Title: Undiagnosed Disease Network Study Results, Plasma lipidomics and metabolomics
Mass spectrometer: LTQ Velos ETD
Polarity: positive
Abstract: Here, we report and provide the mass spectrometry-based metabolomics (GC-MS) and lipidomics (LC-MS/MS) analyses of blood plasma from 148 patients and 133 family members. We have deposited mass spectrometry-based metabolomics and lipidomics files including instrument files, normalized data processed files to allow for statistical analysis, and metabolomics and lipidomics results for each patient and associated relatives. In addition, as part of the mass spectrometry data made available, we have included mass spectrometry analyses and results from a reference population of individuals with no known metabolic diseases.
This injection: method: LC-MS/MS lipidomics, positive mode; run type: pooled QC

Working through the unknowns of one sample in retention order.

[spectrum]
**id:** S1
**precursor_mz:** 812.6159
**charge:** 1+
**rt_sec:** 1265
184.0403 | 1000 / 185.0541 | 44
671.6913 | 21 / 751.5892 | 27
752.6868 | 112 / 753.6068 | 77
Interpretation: A weak lead: PC 38:3, C46H86NO8P, [M+H]+. A better scan would help confirm this. Estimated probability 0.70.
Fragment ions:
- 184.0403 C11H6NO2+

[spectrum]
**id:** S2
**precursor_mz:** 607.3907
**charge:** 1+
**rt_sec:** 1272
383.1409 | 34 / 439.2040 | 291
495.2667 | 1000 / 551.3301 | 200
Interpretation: Ion C38H56O4P+, likely [M+H]+ of C38H55O4P; structure open. Class: Organic phosphoric acids and derivatives. Estimated probability 0.88.
Ranked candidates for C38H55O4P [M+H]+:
- CC(C)(C)c1ccc(OP(=O)(Oc2ccc(C(C)(C)C)cc2C(C)(C)C)Oc2ccc(C(C)(C)C)cc2C(C)(C)C)cc1 (in silico): 16%
- (2-tert-butylphenyl) bis(2,4-ditert-butylphenyl) phosphate, CC(C)(C)c1ccc(OP(=O)(Oc2ccccc2C(C)(C)C)Oc2ccc(C(C)(C)C)cc2C(C)(C)C)c(C(C)(C)C)c1: 4%
- something else: 80%
Fragment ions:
- 439.2040 C26H32O4P+ (loss of C12H24)
- 495.2667 C30H40O4P+ (loss of C8H16)
- 551.3301 C34H48O4P+ (loss of C4H8)

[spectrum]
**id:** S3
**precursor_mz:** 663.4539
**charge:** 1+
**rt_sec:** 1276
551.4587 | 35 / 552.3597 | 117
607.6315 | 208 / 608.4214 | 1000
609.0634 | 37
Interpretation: Composition C42H64O4P+; not identified further. A better scan would help confirm this.

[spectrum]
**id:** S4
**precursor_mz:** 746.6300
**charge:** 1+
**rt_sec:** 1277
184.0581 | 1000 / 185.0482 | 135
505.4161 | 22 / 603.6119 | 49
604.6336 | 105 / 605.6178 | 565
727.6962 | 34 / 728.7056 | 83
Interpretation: Tentative composition C42H86N2O6P+. The selected precursor is its M+1 isotope peak.

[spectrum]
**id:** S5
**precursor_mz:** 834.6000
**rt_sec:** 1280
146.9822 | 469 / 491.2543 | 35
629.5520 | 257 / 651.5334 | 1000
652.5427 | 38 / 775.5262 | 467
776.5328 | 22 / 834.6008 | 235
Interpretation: Tentative composition C46H86NNaO8P+. Class: Glycerophospholipids. Estimated probability 0.59.
Fragment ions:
- 146.9822 C2H5NaO4P+
- 775.5262 C43H77NaO8P+ (loss of C3H9N)
- 834.6008 C46H86NNaO8P+ (precursor)

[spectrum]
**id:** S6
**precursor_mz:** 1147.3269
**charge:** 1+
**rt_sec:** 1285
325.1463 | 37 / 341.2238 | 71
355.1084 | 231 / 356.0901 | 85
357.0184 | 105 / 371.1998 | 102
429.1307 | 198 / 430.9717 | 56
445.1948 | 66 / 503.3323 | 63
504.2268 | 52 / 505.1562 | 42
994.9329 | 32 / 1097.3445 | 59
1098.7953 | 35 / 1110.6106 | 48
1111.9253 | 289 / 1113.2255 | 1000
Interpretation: Tentative composition C54H60NaO26+. Some main peaks are unassigned, so the spectrum may be mixed.

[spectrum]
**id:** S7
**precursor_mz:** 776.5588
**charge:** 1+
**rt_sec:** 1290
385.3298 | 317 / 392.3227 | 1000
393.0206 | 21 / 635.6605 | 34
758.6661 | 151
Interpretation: Composition C45H79NO7P+; not identified further. Class: Glycerophospholipids. A better scan would help confirm this. Estimated probability 0.98.
Fragment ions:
- 385.3298 C23H45O4+

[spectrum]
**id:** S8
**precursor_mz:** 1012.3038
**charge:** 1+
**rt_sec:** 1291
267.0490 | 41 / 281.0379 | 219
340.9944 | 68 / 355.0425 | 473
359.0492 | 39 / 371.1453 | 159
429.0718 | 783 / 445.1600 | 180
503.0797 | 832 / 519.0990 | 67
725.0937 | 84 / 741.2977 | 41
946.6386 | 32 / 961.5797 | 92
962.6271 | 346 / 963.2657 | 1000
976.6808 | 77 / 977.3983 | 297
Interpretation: Likely siloxane background ion. A better scan would help confirm this. Estimated probability 0.93.

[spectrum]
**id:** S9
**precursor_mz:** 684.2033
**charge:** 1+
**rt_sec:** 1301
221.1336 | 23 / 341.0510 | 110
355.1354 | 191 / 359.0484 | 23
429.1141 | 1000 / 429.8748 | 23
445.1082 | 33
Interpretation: Likely siloxane background ion. A better scan would help confirm this. Estimated probability 0.93.

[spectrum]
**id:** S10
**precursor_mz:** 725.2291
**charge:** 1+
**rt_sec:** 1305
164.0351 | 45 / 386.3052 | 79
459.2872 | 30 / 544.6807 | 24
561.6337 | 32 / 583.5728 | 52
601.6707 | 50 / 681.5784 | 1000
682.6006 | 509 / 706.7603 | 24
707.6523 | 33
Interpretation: Tentative composition C33H41O18+. A better scan would help confirm this. Some main peaks are unassigned, so the spectrum may be mixed.

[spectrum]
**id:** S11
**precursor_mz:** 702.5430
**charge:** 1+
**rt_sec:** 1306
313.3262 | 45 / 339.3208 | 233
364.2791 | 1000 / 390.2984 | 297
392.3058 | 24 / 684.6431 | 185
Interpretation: Tentative composition C39H77NO7P+. A better scan would help confirm this.

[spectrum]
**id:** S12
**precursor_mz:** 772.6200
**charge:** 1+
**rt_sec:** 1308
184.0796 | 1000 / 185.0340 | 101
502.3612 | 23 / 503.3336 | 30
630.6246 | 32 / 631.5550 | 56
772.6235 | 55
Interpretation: Tentative composition C44H87NO7P+. A better scan would help confirm this. Some main peaks are unassigned, so the spectrum may be mixed.

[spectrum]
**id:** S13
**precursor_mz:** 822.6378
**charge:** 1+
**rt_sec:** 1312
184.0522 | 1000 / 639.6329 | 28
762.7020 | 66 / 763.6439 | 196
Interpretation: Likely the lipid PC O-40:5 (C48H88NO7P, [M+H]+). A better scan would help confirm this. Estimated probability 0.82.

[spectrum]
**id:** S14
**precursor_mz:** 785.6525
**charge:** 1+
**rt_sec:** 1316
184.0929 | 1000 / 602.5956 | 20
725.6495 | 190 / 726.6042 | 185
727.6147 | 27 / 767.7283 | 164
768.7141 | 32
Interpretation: Tentative composition C45H90N2O6P+. A better scan would help confirm this.

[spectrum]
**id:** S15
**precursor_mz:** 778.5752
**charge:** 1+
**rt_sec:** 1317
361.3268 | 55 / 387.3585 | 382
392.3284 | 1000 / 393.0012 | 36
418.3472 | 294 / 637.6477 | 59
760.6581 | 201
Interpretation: Composition C45H81NO7P+; not identified further. Class: Glycerophospholipids. A better scan would help confirm this. Estimated probability 0.98.
Fragment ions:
- 392.3284 C21H47NO3P+

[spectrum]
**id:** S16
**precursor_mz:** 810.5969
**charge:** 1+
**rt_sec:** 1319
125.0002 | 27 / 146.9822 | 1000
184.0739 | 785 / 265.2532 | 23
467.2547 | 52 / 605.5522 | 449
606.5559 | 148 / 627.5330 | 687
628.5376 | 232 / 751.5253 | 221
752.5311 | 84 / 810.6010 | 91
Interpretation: Composition C44H86NNaO8P+; not identified further. A better scan would help confirm this. Estimated probability 0.90.
Fragment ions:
- 146.9822 C2H5NaO4P+
- 467.2547 C23H41NaO6P+
- 605.5522 C39H73O4+
- 751.5253 C41H77NaO8P+ (loss of C3H9N)
- 810.6010 C44H86NNaO8P+ (precursor)

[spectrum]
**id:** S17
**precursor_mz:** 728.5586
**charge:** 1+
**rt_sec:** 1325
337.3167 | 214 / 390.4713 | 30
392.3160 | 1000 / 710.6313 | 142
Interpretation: Tentative composition C41H79NO7P+. A better scan would help confirm this. Estimated probability 0.80.
Fragment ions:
- 392.3160 C24H42NO3+

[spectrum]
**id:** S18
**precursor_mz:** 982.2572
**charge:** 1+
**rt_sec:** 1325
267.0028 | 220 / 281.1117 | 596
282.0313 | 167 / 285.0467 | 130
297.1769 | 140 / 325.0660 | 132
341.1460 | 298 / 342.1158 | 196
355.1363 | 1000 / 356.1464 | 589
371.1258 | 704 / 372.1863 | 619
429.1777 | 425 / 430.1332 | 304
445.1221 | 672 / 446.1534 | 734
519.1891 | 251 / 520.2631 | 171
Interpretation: Likely siloxane background ion. A better scan would help confirm this. Estimated probability 0.93.

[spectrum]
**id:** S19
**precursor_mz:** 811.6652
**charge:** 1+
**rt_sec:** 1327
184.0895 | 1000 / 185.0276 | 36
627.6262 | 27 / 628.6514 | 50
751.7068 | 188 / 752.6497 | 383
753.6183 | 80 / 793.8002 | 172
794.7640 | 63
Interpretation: Likely the lipid SM 42:3;O2 (C47H91N2O6P, [M+H]+). A better scan would help confirm this. Estimated probability 0.72.
Fragment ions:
- 753.6183 C45H86O6P+ (loss of C2H6N2)

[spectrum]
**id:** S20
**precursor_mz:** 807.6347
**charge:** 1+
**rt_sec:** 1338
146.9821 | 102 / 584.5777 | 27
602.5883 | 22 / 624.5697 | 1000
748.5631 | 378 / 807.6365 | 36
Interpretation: A weak lead: SM 40:2;O2, C45H89N2O6P, [M+Na]+. Estimated probability 0.51.
Fragment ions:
- 146.9821 C2H5NaO4P+
- 748.5631 C42H80NNaO6P+ (loss of C3H9N)
- 807.6365 C45H89N2NaO6P+ (precursor)

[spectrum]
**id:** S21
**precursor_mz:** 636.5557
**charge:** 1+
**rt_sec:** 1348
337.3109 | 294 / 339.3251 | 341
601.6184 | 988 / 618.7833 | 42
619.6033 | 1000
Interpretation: Tentative composition C39H74NO5+. A better scan would help confirm this. Some main peaks are unassigned, so the spectrum may be mixed.

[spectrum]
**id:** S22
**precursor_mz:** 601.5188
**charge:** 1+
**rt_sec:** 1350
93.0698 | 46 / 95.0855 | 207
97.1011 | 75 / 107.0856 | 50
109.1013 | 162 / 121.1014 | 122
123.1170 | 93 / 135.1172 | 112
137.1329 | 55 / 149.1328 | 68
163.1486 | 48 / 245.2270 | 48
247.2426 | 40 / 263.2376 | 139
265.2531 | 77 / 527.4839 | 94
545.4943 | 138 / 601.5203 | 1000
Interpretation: Tentative composition C39H69O4+. Estimated probability 0.85.
Fragment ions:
- 93.0698 C7H9+
- 95.0855 C7H11+
- 97.1011 C7H13+
- 107.0856 C8H11+
- 109.1013 C8H13+
- 121.1014 C9H13+
- 123.1170 C9H15+
- 135.1172 C10H15+
- 137.1329 C10H17+
- 149.1328 C11H17+
- 163.1486 C12H19+
- 245.2270 C18H29+
- 247.2426 C18H31+
- 263.2376 C18H31O+
- 265.2531 C18H33O+
- 527.4839 C36H63O2+ (loss of C3H6O2)
- 545.4943 C36H65O3+ (loss of C3H4O)
- 601.5203 C39H69O4+ (precursor)

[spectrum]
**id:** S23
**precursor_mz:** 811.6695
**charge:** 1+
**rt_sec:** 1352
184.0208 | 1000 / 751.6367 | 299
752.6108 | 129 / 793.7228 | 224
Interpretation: Tentative composition C47H92N2O6P+. A better scan would help confirm this. Some main peaks are unassigned, so the spectrum may be mixed.

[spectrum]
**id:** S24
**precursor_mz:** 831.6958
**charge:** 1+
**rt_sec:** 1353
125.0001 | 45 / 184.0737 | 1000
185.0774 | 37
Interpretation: Ion C47H96N2O7P+, likely [M+H]+ of C47H95N2O7P; structure open. Estimated probability 0.85.
Fragment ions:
- 125.0001 C2H6O4P+
- 184.0737 C5H15NO4P+

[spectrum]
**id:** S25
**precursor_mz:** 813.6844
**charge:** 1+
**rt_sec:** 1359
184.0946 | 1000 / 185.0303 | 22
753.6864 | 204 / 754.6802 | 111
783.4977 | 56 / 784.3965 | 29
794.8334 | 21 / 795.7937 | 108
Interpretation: Tentative composition C47H94N2O6P+. A better scan would help confirm this.
